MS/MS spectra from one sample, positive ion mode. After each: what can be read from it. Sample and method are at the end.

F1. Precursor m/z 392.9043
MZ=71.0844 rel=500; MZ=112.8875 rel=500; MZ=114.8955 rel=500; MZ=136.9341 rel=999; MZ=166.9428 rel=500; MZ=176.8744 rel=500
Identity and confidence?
Reads as inorganic or metal-containing ion. The spectrum may be mixed. Elutes at 4.1 min.

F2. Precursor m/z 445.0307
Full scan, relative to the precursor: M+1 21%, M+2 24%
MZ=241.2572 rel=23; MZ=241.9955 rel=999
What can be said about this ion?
Formula candidates: C14H18N2NaO9S2+, score 0.16. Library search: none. Elutes at 4.1 min.

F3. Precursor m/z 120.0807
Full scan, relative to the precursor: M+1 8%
MZ=51.0213 rel=65; MZ=65.0368 rel=36; MZ=77.0379 rel=999 label=C6H5+; MZ=91.0563 rel=241; MZ=93.0665 rel=40; MZ=102.0455 rel=50; MZ=103.0559 rel=681; MZ=120.0785 rel=50
Annotation?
Composition C8H10N+; not identified further. This scan alone may not settle the call. Elutes at 4.1 min.

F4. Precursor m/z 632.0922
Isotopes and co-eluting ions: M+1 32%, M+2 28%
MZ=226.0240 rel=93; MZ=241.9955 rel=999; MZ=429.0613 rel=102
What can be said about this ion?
Formula candidates: C31H23NO12P+, score 0.20. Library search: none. Elutes at 4.1 min.

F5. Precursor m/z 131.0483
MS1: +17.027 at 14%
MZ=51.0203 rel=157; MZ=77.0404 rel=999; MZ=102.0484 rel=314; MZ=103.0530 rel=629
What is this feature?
Composition C9H7O+; not identified further. This scan alone may not settle the call. Some main peaks are unassigned, so the spectrum may be mixed. Elutes at 4.1 min.

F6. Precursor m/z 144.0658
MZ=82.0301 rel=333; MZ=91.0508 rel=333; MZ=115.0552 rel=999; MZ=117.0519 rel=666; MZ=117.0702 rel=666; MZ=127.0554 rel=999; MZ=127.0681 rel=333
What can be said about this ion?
Best ion formula, uncertain: C6H10NO3+. May be an in-source fragment. Some main peaks are unassigned, so the spectrum may be mixed. Elutes at 4.2 min.

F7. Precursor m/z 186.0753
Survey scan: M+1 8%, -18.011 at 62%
MZ=41.0416 rel=96; MZ=42.0342 rel=48 label=C2H4N+; MZ=43.0147 rel=96; MZ=53.0383 rel=191 label=C4H5+; MZ=55.0193 rel=143; MZ=55.0579 rel=96; MZ=56.0466 rel=143; MZ=60.0404 rel=48; MZ=61.0276 rel=96 label=C2H5O2+; MZ=68.0467 rel=96; MZ=69.0309 rel=239; MZ=70.0657 rel=143 label=C4H8N+; MZ=71.0465 rel=48; MZ=72.0414 rel=48; MZ=77.0354 rel=48; MZ=78.0303 rel=48; MZ=80.0503 rel=143 label=C5H6N+; MZ=81.0327 rel=143 label=C5H5O+; MZ=82.0275 rel=48 label=C4H4NO+; MZ=82.0670 rel=96; MZ=83.0117 rel=96 label=C4H3O2+; MZ=84.0455 rel=239 label=C4H6NO+; MZ=86.0620 rel=48; MZ=96.0452 rel=999 label=C5H6NO+; MZ=97.0255 rel=256; MZ=97.0380 rel=143; MZ=98.0191 rel=48; MZ=98.0594 rel=342 label=C5H8NO+; MZ=99.0429 rel=96 label=C5H7O2+; MZ=108.0391 rel=48; MZ=109.0302 rel=239; MZ=110.0538 rel=48; MZ=114.0580 rel=96; MZ=126.0548 rel=191 label=C6H8NO2+; MZ=138.0579 rel=926; MZ=144.0625 rel=239
Identity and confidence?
Likely formula C8H15NO6 ([M+H-2H2O]+, ion C8H12NO4+). Elutes at 4.2 min.
Candidates, with the chance of each: N-acetylglucosamine, CC(=O)NC1C(O)OC(CO)C(O)C1O as [M+H-2H2O]+: 0.27; CC(=O)NC1C2OCC(O2)C(O)C1O as [M+H-H2O]+: 0.17; N-Acetyl-D-Mannosamine, CC(=O)NC(C=O)C(O)C(O)C(O)CO as [M+H-2H2O]+: 0.13; CC(=O)NC1=CC(O)C(CO)OC1O as [M+H-H2O]+: 0.04; none of these: 0.39

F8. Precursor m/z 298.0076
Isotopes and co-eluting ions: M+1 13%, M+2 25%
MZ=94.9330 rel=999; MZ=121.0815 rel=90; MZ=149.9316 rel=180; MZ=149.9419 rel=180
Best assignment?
Reads as inorganic or metal-containing ion. Elutes at 4.2 min.

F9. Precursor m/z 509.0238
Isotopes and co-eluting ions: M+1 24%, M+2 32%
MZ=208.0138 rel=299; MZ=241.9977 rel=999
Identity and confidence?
Reads as metal adduct ion. Elutes at 4.2 min.

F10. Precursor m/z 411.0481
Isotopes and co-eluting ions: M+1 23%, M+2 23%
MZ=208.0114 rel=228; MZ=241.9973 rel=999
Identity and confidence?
Formula candidates: C16H15N2O9S+, score 0.31. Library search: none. Elutes at 4.2 min.

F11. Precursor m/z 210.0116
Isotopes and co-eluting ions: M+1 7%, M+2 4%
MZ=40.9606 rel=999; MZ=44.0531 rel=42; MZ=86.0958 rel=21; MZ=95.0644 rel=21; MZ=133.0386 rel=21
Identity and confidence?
Reads as inorganic or metal-containing ion. Elutes at 4.2 min.

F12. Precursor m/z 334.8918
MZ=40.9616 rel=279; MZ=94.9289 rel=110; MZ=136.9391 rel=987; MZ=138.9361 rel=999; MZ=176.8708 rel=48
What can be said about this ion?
Reads as inorganic or metal-containing ion. Elutes at 4.2 min.

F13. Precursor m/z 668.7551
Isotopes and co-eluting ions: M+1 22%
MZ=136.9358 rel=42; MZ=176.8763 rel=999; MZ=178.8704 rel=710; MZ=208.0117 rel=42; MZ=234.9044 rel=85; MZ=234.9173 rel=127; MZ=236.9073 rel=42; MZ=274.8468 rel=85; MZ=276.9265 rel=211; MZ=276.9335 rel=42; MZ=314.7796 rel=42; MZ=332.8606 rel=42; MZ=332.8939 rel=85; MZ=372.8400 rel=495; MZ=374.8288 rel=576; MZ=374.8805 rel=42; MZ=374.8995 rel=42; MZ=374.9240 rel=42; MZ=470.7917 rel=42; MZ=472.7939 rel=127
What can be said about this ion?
Reads as inorganic or metal-containing ion. Elutes at 4.3 min.

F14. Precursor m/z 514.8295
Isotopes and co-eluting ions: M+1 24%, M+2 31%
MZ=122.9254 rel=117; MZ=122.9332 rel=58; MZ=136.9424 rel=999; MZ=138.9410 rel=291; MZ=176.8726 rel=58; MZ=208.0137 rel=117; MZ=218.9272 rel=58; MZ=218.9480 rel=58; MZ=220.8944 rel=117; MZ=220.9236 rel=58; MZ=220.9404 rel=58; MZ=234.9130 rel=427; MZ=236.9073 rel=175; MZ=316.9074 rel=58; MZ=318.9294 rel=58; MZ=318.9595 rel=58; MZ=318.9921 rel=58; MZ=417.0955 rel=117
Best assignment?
Reads as inorganic or metal-containing ion. Elutes at 4.3 min.

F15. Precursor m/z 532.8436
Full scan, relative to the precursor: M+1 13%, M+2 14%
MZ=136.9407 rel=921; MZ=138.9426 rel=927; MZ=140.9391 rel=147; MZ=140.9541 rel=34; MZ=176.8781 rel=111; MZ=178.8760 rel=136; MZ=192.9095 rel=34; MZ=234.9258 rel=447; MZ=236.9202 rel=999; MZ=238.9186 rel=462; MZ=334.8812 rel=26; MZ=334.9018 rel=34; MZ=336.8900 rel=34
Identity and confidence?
Reads as inorganic or metal-containing ion. Elutes at 4.3 min.

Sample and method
Species: Homo sapiens
Instrument: ABI Sciex 6600 TripleTOF
Genotype: wild type
Material: Cultured cells
Strain: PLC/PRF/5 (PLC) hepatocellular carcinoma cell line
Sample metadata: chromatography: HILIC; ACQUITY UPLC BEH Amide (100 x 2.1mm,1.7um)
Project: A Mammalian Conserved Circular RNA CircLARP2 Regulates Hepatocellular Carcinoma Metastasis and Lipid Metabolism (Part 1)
